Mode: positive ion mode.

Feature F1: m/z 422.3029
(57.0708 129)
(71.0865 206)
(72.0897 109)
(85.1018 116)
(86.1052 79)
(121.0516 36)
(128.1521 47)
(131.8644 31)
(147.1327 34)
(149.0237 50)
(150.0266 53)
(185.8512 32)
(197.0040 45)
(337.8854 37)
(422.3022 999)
Small ions: 149.0237 C8H5O3+, 121.0516 C5H5N4+, 85.1018 C6H13+. Formula: undetermined. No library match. Retention 13.3 min.

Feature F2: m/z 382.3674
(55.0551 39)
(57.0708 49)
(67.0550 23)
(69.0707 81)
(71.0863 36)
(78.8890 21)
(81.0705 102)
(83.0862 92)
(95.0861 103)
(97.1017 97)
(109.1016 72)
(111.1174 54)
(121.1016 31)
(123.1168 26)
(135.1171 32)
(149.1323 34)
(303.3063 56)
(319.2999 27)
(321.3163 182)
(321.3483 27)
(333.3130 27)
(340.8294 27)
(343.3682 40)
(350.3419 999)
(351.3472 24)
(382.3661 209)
Composition C24H48NO2+; not identified further. Retention 13.5 min.

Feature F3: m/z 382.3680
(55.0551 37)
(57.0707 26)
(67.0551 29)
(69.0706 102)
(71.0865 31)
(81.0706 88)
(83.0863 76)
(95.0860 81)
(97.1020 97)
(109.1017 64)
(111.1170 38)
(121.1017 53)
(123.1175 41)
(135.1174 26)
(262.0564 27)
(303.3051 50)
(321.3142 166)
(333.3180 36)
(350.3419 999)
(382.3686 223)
Composition C24H48NO2+; not identified further. Retention 13.2 min.

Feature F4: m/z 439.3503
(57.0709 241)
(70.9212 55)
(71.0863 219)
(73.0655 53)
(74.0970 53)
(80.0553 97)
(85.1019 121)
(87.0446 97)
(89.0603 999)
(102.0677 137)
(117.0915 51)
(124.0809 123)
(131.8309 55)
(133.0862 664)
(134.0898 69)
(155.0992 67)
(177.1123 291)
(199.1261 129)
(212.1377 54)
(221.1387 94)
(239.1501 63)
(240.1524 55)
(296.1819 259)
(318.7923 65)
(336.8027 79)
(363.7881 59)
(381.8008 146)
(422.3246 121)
Mass differences fit NH3 to 422.3246. Small ions: 133.0862 C6H13O3+, 117.0915 C6H13O2+, 89.0603 C4H9O2+, 87.0446 C4H7O2+, 85.1019 C6H13+, 74.0970 C4H12N+, 73.0655 C4H9O+, 71.0863 C5H11+. Formula: undetermined. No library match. Retention 13.2 min.

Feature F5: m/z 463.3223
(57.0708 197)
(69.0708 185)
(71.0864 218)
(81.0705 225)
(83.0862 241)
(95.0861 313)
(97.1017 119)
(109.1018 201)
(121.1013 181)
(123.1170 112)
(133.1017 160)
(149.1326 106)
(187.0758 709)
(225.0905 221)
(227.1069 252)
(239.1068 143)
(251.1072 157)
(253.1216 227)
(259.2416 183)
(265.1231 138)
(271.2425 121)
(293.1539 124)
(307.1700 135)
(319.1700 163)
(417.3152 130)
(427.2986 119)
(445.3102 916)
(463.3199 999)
Small ions: 133.1017 C10H13+, 123.1170 C9H15+, 121.1013 C9H13+, 109.1018 C8H13+, 97.1017 C7H13+, 95.0861 C7H11+, 83.0862 C6H11+, 81.0705 C6H9+. Formula: undetermined. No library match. Retention 13.2 min.

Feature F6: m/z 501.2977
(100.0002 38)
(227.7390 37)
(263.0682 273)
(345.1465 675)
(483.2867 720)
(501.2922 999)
Formula candidates: C28H41N2O6+ (score 0.26, explains 85%). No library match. Retention 13.4 min.

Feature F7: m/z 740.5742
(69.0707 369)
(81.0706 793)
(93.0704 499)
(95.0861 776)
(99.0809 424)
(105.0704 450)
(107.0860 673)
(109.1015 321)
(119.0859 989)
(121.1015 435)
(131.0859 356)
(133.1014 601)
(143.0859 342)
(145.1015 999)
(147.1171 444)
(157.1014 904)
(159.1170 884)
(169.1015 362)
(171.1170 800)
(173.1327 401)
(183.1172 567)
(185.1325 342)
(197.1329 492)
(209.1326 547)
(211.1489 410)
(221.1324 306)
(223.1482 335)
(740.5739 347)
Small ions: 169.1015 C13H13+, 147.1171 C11H15+, 145.1015 C11H13+, 143.0859 C11H11+, 133.1014 C10H13+, 131.0859 C10H11+, 121.1015 C9H13+, 119.0859 C9H11+, 109.1015 C8H13+, 107.0860 C8H11+, 105.0704 C8H9+, 99.0809 C6H11O+, 95.0861 C7H11+, 93.0704 C7H9+, 81.0706 C6H9+. Formula: undetermined. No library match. Retention 13.3 min.

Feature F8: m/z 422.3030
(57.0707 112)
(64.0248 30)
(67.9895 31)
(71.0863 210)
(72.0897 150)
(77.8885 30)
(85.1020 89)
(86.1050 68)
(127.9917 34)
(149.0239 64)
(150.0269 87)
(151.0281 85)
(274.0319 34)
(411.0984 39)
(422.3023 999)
Small ions: 85.1020 C6H13+, 71.0863 C5H11+. Formula: undetermined. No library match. Retention 13.4 min.

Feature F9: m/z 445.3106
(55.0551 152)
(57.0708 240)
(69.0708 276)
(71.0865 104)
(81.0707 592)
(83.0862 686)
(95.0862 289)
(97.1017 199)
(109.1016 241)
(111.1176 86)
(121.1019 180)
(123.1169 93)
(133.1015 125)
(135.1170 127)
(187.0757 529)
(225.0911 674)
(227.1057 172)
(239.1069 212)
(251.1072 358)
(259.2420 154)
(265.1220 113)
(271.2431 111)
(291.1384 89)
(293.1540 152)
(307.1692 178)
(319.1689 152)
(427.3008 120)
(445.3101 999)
Tentatively Menaquinone-4, CC(C)=CCCC(C)=CCCC(C)=CCCC(C)=CCC1=C(C)C(=O)c2ccccc2C1=O or a related isomer (C31H40O2, [M+H]+). Confidence 0.60. Retention 13.4 min.
Structure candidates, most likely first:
- Menaquinone-4, CC(C)=CCCC(C)=CCCC(C)=CCCC(C)=CCC1=C(C)C(=O)c2ccccc2C1=O as [M+H]+, p=0.29
- CC(C)=CCCC(C)=CCCC(C)=CCCC1(C)C=Cc2c(C)c(O)c3ccccc3c2O1 as [M+H]+, p=0.27
- CC(C)=CCCC(C)=CCCC(C)=CCCC(C)(O)C=Cc1c(C)c(O)c2ccccc2c1O as [M+H-H2O]+, p=0.05
- something else, p=0.39
Peak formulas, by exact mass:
- 55.0551 C4H7+
- 57.0708 C4H9+
- 69.0708 C5H9+
- 71.0865 C5H11+
- 81.0707 C6H9+
- 83.0862 C6H11+
- 95.0862 C7H11+
- 97.1017 C7H13+
- 109.1016 C8H13+
- 111.1176 C8H15+
- 121.1019 C9H13+
- 123.1169 C9H15+
- 133.1015 C10H13+
- 135.1170 C10H15+
- 187.0757 C12H11O2+
- 239.1069 C16H15O2+
- 251.1072 C17H15O2+
- 271.2431 C20H31+
- 291.1384 C20H19O2+
- 427.3008 C31H39O+ (loss of H2O)
- 445.3101 precursor

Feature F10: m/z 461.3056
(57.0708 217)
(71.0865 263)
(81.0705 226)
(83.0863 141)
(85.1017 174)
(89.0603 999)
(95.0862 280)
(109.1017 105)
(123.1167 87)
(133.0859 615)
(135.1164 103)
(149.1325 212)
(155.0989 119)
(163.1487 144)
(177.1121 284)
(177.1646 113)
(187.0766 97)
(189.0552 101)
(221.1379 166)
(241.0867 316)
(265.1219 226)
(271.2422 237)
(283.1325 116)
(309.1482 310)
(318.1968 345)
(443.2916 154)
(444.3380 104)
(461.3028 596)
Small ions: 163.1487 C12H19+, 109.1017 C8H13+, 95.0862 C7H11+, 89.0603 C4H9O2+, 85.1017 C6H13+, 83.0863 C6H11+, 81.0705 C6H9+. Formula: undetermined. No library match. Retention 13.3 min.

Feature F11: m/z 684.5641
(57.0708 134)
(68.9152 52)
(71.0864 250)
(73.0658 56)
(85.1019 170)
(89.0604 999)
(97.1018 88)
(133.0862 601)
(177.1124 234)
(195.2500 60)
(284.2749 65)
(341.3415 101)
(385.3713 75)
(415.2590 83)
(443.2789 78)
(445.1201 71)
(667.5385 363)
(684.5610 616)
Mass differences fit NH3 to 667.5385. Small ions: 133.0862 C6H13O3+, 97.1018 C7H13+, 89.0604 C4H9O2+, 85.1019 C6H13+, 71.0864 C5H11+. Formula: undetermined. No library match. Retention 13.5 min.

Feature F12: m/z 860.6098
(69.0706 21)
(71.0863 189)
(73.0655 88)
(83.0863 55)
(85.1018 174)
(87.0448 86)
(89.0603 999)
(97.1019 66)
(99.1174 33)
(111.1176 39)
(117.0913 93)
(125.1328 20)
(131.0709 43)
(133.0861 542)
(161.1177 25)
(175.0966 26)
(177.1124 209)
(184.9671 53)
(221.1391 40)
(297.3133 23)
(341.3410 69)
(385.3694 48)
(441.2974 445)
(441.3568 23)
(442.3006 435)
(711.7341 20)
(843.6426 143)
Small ions: 133.0861 C6H13O3+, 117.0913 C6H13O2+, 97.1019 C7H13+, 89.0603 C4H9O2+, 87.0448 C4H7O2+, 85.1018 C6H13+, 83.0863 C6H11+, 73.0655 C4H9O+, 71.0863 C5H11+. Formula: undetermined. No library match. Retention 13.2 min.

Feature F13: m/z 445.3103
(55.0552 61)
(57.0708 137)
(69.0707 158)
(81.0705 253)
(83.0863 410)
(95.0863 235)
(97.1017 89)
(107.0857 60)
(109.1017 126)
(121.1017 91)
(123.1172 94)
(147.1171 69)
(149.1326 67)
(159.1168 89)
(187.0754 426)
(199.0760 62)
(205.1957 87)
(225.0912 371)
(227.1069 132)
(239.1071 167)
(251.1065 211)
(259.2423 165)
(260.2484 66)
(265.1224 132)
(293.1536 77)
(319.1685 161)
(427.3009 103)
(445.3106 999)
Tentatively Menaquinone-4, CC(C)=CCCC(C)=CCCC(C)=CCCC(C)=CCC1=C(C)C(=O)c2ccccc2C1=O or a related isomer (C31H40O2, [M+H]+). Confidence 0.59. Retention 13.2 min.
Structure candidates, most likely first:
- Menaquinone-4, CC(C)=CCCC(C)=CCCC(C)=CCCC(C)=CCC1=C(C)C(=O)c2ccccc2C1=O as [M+H]+, p=0.28
- CC(C)=CCCC(C)=CCCC(C)=CCCC1(C)C=Cc2c(C)c(O)c3ccccc3c2O1 as [M+H]+, p=0.27
- CC(C)=CCCC(C)=CCCC(C)=CCCC(C)(O)C=Cc1c(C)c(O)c2ccccc2c1O as [M+H-H2O]+, p=0.05
- something else, p=0.40
Peak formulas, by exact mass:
- 55.0552 C4H7+
- 57.0708 C4H9+
- 69.0707 C5H9+
- 81.0705 C6H9+
- 83.0863 C6H11+
- 95.0863 C7H11+
- 97.1017 C7H13+
- 107.0857 C8H11+
- 109.1017 C8H13+
- 121.1017 C9H13+
- 123.1172 C9H15+
- 147.1171 C11H15+
- 149.1326 C11H17+
- 159.1168 C12H15+
- 187.0754 C12H11O2+
- 199.0760 C13H11O2+
- 205.1957 C15H25+
- 225.0912 C15H13O2+
- 227.1069 C15H15O2+
- 239.1071 C16H15O2+
- 259.2423 C19H31+
- 427.3009 C31H39O+ (loss of H2O)
- 445.3106 precursor

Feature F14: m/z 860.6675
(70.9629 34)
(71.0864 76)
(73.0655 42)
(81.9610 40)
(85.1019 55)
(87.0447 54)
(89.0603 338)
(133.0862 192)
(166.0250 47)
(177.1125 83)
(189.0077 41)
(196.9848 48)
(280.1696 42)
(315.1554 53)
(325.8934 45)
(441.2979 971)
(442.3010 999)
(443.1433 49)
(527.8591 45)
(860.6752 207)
Likely formula C44H90O14 ([M+NH4]+, ion C44H94NO14+). Retention 13.1 min.

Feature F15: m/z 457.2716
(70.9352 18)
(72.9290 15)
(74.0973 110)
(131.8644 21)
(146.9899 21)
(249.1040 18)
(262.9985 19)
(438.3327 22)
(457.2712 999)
Ion formula probably C26H42KO4+. Another ion of the same compound would help confirm this. Retention 13.3 min.

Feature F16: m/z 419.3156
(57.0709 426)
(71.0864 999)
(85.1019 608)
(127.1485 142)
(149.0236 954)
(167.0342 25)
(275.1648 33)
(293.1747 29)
Small ions: 149.0236 C8H5O3+, 127.1485 C9H19+, 85.1019 C6H13+. Formula: undetermined. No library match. Retention 13.5 min.

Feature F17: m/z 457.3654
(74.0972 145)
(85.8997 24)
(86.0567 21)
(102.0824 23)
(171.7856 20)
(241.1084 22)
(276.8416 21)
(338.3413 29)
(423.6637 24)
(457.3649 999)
Small ions: 74.0972 C4H12N+. Formula candidates: C25H49N2O5+ (score 0.08, explains 33%). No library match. Retention 13.3 min.

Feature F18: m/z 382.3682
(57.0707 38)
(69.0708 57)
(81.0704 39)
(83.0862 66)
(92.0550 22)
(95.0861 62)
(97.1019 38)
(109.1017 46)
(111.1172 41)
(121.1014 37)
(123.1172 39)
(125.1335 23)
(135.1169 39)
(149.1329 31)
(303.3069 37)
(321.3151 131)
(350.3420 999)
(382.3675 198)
Composition C24H48NO2+; not identified further. Retention 13.4 min.

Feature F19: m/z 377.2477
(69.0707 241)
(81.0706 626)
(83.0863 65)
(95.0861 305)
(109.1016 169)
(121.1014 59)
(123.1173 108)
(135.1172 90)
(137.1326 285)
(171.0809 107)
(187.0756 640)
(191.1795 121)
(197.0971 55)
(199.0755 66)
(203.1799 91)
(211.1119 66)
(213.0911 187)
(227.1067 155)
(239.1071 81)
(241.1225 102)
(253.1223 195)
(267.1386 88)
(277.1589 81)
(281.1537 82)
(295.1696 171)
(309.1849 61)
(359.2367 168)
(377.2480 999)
Tentatively CC(C)=CCCC(C)=CCCC(C)=CCC1=C(C)C(=O)c2ccccc2C1=O or a related isomer (C26H32O2, [M+H]+). Confidence 0.50. Retention 13.6 min.
Structure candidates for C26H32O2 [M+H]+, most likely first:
- CC(C)=CCCC(C)=CCCC(C)=CCC1=C(C)C(=O)c2ccccc2C1=O, p=0.44
- CC(C)=CCCC(C)=CCCC1(C)C=Cc2c(C)c(O)c3ccccc3c2O1, p=0.08
- something else, p=0.48
Peak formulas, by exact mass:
- 69.0707 C5H9+
- 81.0706 C6H9+
- 83.0863 C6H11+
- 95.0861 C7H11+
- 109.1016 C8H13+
- 121.1014 C9H13+
- 123.1173 C9H15+
- 135.1172 C10H15+
- 137.1326 C10H17+
- 171.0809 C12H11O+
- 187.0756 C12H11O2+
- 191.1795 C14H23+
- 197.0971 C14H13O+
- 199.0755 C13H11O2+
- 203.1799 C15H23+
- 211.1119 C15H15O+
- 213.0911 C14H13O2+
- 239.1071 C16H15O2+
- 241.1225 C16H17O2+
- 267.1386 C18H19O2+
- 377.2480 precursor

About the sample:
Source: Halapricum desulfurican
MS platform: Q Exactive
Study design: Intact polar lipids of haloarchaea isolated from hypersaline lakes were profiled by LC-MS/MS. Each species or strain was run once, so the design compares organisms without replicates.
Strain: HSR12-1
Material: archaeal cells, intact polar lipids
Title: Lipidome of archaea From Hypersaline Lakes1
Keywords: hypersaline lakes, lipids, archaea, sulfur-respiring haloarchaea
Repository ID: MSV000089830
